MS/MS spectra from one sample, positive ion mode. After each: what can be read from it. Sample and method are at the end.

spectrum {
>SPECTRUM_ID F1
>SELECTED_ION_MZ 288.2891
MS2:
270.2781,100 "C17H36NO+ (H2O lost)"
288.2878,61 "C17H38NO2+ precursor"
271.2800,11
252.2741,10
163.1330,9
213.1140,8
83.0847,8 "C6H11+"
110.1054,8
285.1574,8
122.0709,8
137.1333,8
272.2900,8
237.1584,7
258.1369,7
254.1951,7
139.0132,6
207.2092,6 "C15H27+ (C2H11NO2 lost)"
240.2641,6
179.1073,6
201.1622,6
123.1202,5
226.2642,5
108.0898,5
111.0847,5
173.0069,5
245.1383,5
185.9626,5
228.1152,5
265.1498,5
247.1135,4
210.9905,4
}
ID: Likely formula C17H37NO2 ([M+H]+, ion C17H38NO2+). Estimated probability 0.79. RT = 250 s

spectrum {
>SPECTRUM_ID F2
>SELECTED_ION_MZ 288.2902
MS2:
288.2895,100 "C17H38NO2+ precursor"
270.2799,67 "C17H36NO+ (H2O lost)"
252.2691,10 "C17H34N+ (2 H2O lost)"
240.2640,7
271.2908,6
266.1580,6
264.1570,5
205.0172,4
245.1428,4
227.2556,4
271.1034,4
95.0844,4 "C7H11+ (C10H27NO2 lost)"
243.0186,4
211.1529,3
258.2581,3
270.2420,3
227.0965,3
233.1278,3
271.1754,3
285.2798,3
245.8158,3
240.2960,3
286.1902,3
213.0980,2
222.9175,2
270.9503,2
}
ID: Likely formula C17H37NO2 ([M+H]+, ion C17H38NO2+). Estimated probability 0.81. RT = 252 s

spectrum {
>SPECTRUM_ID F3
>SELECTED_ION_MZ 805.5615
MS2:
413.2659,100
414.2682,27
415.2773,16
447.2508,4 "C27H36NaO4+"
411.2632,4
356.2649,4
}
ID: Tentatively CC(CCC(=O)O)C1CCC2C3C(O)CC4CC(OC(=O)CCC(C)C5CCC6C7C(O)CC8CC(O)CCC8(C)C7CC(O)C56C)CCC4(C)C3CCC12C or a related isomer (C48H78O8, [M+Na]+). Another ion of the same compound would help confirm this. Estimated probability 0.51. RT = 257 s

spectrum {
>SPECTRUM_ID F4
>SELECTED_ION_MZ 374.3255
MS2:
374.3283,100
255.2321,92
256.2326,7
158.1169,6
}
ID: Tentative formulas, best first: C21H44NO4+ (36% of fragment height). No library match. RT = 269 s

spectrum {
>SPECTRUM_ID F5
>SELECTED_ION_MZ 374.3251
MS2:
255.2312,100 "C16H31O2+ (C5H13NO2 lost)"
374.3272,77 "C21H44NO4+ precursor"
158.1171,16 "C8H16NO2+"
256.2351,12
356.2225,4
}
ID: Best ion formula, uncertain: C21H44NO4+. This scan alone may not settle the call. Estimated probability 0.88. RT = 270 s

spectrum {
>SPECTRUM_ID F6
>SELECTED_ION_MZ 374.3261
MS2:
374.3260,100 "C21H44NO4+ precursor"
255.2301,69 "C16H31O2+ (C5H13NO2 lost)"
158.1175,10 "C8H16NO2+"
256.2329,9
164.0823,4
256.2665,4
355.2641,4
137.0490,3
324.0017,3
357.2218,3
328.0546,3
255.9131,3
356.2284,3
135.1145,3
318.9911,3
129.0692,3
279.2188,3
159.0182,2
192.1109,2
229.1255,2
235.0180,2
256.2068,2
125.0270,2
356.3053,2
}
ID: Best ion formula, uncertain: C21H44NO4+. Estimated probability 0.77. RT = 271 s.
Possible structures (probability): bis(2-hydroxyethyl)-methyl-(2-tetradecanoyloxyethyl)azanium, CCCCCCCCCCCCCC(=O)OCC[N+](C)(CCO)CCO as [M]+, p=7%; 11-decoxy-11-oxoundecanoic acid, CCCCCCCCCCOC(=O)CCCCCCCCCC(=O)O as [M+NH4]+, p=7%; 3-heptanoyloxytetradecanoic acid, CCCCCCCCCCCC(CC(=O)O)OC(=O)CCCCCC as [M+NH4]+, p=4%; something else, p=82%

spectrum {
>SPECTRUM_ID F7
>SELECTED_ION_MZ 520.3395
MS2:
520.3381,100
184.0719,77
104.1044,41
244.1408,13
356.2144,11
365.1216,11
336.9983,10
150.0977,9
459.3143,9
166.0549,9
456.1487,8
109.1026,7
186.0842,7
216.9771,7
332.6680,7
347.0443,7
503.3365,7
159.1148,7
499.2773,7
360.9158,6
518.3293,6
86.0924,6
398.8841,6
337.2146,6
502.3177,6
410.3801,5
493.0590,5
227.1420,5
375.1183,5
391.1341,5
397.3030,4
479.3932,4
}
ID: Tentatively the lipid LPC 18:2 (C26H50NO7P, [M+H]+). RT = 275 s

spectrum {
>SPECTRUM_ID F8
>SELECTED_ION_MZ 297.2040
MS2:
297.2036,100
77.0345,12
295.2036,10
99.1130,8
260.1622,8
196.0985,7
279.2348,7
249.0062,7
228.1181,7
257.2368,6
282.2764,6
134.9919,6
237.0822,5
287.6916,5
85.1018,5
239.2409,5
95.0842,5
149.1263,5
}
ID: The ion is C15H30NaO4+. Another ion of the same compound would help confirm this. RT = 282 s

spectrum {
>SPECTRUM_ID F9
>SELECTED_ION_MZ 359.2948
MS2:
359.2944,100 "C24H39O2+ precursor"
195.1374,17 "C12H19O2+ (C12H20 lost)"
341.2853,16
135.1158,15 "C10H15+"
177.1642,12 "C13H21+ (C11H18O2 lost)"
323.2749,11
263.1986,11 "C17H27O2+ (C7H12 lost)"
249.1861,11
163.1469,10 "C12H19+ (C12H20O2 lost)"
209.1505,9
149.1304,9
123.1170,8 "C9H15+"
95.0851,7 "C7H11+"
167.1056,7 "C10H15O2+ (C14H24 lost)"
121.1000,7 "C9H13+"
107.0849,6 "C8H11+"
109.1006,6 "C8H13+"
169.1202,5
181.1222,5 "C11H17O2+ (C13H22 lost)"
235.1677,5 "C15H23O2+ (C9H16 lost)"
151.1105,5 "C10H15O+"
217.1956,5 "C16H25+ (C8H14O2 lost)"
81.0707,5
324.2766,5
203.1791,4 "C15H23+ (C9H16O2 lost)"
245.2264,4 "C18H29+ (C6H10O2 lost)"
196.1426,4
189.1694,4
79.0554,4
173.1322,4 "C13H17+ (C11H22O2 lost)"
201.1615,4
175.1470,4 "C13H19+ (C11H20O2 lost)"
105.0704,4 "C8H9+"
163.1165,4
223.1721,3
278.2236,3 "C18H30O2+•"
}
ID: Tentatively Lithocholic acid, CC(CCC(=O)O)C1CCC2C3CCC4CC(O)CCC4(C)C3CCC12C (C24H40O3, [M+H-H2O]+). Estimated probability 0.51. RT = 305 s.
Possible structures for C24H40O3 [M+H-H2O]+ (probability): Lithocholic acid, CC(CCC(=O)O)C1CCC2C3CCC4CC(O)CCC4(C)C3CCC12C, p=51%; CC(CCC(=O)O)C1CCC2C3CCC4(O)CCCCC4(C)C3CCC12C, p=4%; CC(CCC(=O)O)C1CCC2C3CCC4CCCC(O)C4(C)C3CCC12C, p=4%; something else, p=41%

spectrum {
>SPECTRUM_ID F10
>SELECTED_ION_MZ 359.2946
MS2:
359.2928,100 "C24H39O2+ precursor"
149.1322,19 "C11H17+"
341.2826,15 "C24H37O+ (H2O lost)"
195.1382,15 "C12H19O2+ (C12H20 lost)"
323.2757,14
163.1454,13
249.1843,13 "C16H25O2+ (C8H14 lost)"
121.1000,12 "C9H13+"
177.1638,11 "C13H21+ (C11H18O2 lost)"
135.1163,11 "C10H15+"
81.0684,11
209.1491,10
95.0848,10 "C7H11+"
181.1215,8 "C11H17O2+ (C13H22 lost)"
223.1698,7 "C14H23O2+ (C10H16 lost)"
263.2033,7
151.1105,7 "C10H15O+"
107.0856,7 "C8H11+"
109.0997,7 "C8H13+"
205.1572,6 "C14H21O+ (C10H18O lost)"
264.2046,6
277.2148,5 "C18H29O2+ (C6H10 lost)"
191.1804,5
203.1807,5
245.2253,5 "C18H29+ (C6H10O2 lost)"
227.1781,5 "C17H23+ (C7H16O2 lost)"
93.0678,5
177.1217,5
147.1178,5
303.2252,4
231.2091,4 "C17H27+ (C7H12O2 lost)"
235.1692,4 "C15H23O2+ (C9H16 lost)"
175.1457,4
221.1542,4 "C14H21O2+ (C10H18 lost)"
159.1134,4
137.1316,4 "C10H17+"
}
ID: Tentatively Lithocholic acid, CC(CCC(=O)O)C1CCC2C3CCC4CC(O)CCC4(C)C3CCC12C (C24H40O3, [M+H-H2O]+). Estimated probability 0.52. RT = 307 s.
Possible structures for C24H40O3 [M+H-H2O]+ (probability): Lithocholic acid, CC(CCC(=O)O)C1CCC2C3CCC4CC(O)CCC4(C)C3CCC12C, p=52%; CC(CCC(=O)O)C1CCC2C3CCC4(O)CCCCC4(C)C3CCC12C, p=4%; CC(CCC(=O)O)C1CCC2C3CCC4CCCC(O)C4(C)C3CCC12C, p=4%; something else, p=40%

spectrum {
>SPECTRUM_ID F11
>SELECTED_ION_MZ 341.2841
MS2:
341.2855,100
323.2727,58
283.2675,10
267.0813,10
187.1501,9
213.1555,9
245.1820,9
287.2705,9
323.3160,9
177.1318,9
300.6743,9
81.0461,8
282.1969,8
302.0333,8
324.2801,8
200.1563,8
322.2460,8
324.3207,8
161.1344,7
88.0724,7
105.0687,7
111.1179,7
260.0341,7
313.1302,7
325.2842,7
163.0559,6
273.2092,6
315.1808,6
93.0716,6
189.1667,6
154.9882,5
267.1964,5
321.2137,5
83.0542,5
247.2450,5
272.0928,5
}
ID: Neutral losses: H2O to 323.2727. Tentative formulas, best first: C24H37O+ (35% of fragment height). If C24H37O+: main product ions: 323.2727 C24H35+, 287.2705 C21H35+, 105.0687 C8H9+. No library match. RT = 308 s

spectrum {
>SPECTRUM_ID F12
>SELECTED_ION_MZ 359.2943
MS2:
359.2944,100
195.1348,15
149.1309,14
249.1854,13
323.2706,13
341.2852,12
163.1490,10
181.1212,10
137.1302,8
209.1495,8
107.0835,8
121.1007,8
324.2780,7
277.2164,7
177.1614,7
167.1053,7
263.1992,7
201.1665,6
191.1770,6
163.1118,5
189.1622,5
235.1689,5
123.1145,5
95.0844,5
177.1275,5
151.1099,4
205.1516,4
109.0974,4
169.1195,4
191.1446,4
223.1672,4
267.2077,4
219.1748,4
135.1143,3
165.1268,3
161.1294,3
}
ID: Tentatively Lithocholic acid, CC(CCC(=O)O)C1CCC2C3CCC4CC(O)CCC4(C)C3CCC12C (C24H40O3, [M+H-H2O]+). RT = 309 s

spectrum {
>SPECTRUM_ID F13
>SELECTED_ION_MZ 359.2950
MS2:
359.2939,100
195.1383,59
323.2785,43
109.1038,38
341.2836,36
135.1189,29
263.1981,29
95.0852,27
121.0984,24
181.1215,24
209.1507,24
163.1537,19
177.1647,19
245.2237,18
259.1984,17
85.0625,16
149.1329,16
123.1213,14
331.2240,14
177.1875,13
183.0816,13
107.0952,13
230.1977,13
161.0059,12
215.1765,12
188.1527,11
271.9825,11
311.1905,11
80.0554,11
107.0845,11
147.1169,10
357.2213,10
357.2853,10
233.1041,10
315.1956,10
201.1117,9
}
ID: Tentatively Lithocholic acid, CC(CCC(=O)O)C1CCC2C3CCC4CC(O)CCC4(C)C3CCC12C or a related isomer (C24H40O3, [M+H-H2O]+). RT = 309 s

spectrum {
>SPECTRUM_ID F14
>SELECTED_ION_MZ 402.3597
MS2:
283.2625,100 "C18H35O2+ (C5H13NO2 lost)"
402.3580,50 "C23H48NO4+ precursor"
284.2673,8
95.0851,5 "C7H11+"
285.2679,4
}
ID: Tentatively 2-hexadecanoyloxyethyl-bis(2-hydroxyethyl)-methylazanium, CCCCCCCCCCCCCCCC(=O)OCC[N+](C)(CCO)CCO or a related isomer (C23H48NO4, [M]+). Estimated probability 0.69. RT = 311 s.
Possible structures (probability): 2-hexadecanoyloxyethyl-bis(2-hydroxyethyl)-methylazanium, CCCCCCCCCCCCCCCC(=O)OCC[N+](C)(CCO)CCO as [M]+, p=69%; 2-[2-[2-(methylamino)ethoxy]ethoxy]ethyl hexadecanoate, CCCCCCCCCCCCCCCC(=O)OCCOCCOCCNC as [M+H]+, p=5%; something else, p=26%

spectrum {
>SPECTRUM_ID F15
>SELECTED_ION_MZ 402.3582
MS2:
283.2632,100 "C18H35O2+ (C5H13NO2 lost)"
402.3571,89 "C23H48NO4+ precursor"
284.2665,12
201.1855,3
}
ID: [M]+ of C23H48NO4; probably 2-hexadecanoyloxyethyl-bis(2-hydroxyethyl)-methylazanium, CCCCCCCCCCCCCCCC(=O)OCC[N+](C)(CCO)CCO or a near isomer. Estimated probability 0.70. RT = 312 s.
Possible structures (probability): 2-hexadecanoyloxyethyl-bis(2-hydroxyethyl)-methylazanium, CCCCCCCCCCCCCCCC(=O)OCC[N+](C)(CCO)CCO as [M]+, p=70%; 2-[2-[2-(methylamino)ethoxy]ethoxy]ethyl hexadecanoate, CCCCCCCCCCCCCCCC(=O)OCCOCCOCCNC as [M+H]+, p=5%; something else, p=25%

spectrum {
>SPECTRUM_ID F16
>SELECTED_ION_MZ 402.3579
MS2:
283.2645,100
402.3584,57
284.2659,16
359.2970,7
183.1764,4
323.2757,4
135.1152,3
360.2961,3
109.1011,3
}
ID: The ion is C23H48NO4+. This scan alone may not settle the call. RT = 313 s

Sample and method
Source: Homo sapiens
Instrument: maXis
Clinical group: liver cirrhosis
Material: feces
Extract: methanol-water (1:1)
Method: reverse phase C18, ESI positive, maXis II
Project: twin study
Tags: fecal, NAFLD, twins
Accession: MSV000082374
